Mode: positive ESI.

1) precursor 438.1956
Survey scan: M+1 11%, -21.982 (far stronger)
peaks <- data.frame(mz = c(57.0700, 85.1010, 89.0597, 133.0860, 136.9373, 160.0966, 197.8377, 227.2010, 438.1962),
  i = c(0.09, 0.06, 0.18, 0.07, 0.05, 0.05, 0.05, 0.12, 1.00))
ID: Ion formula probably C24H30NaO6+. What was isolated is the M+1 isotope of that ion. Eluted at 0.8 min. CE 50.

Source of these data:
Sample origin: Homo sapiens (uninfected)
Acquired on: Thermo Orbitrap Exploris 240
Run details: time: 12 h; material: red blood cells; health: uninfected; dose: 41 µM; chromatography: HILIC; Atlantis Premier BEH Z-HILIC (100 x 2.1mm, 1.7um)
Data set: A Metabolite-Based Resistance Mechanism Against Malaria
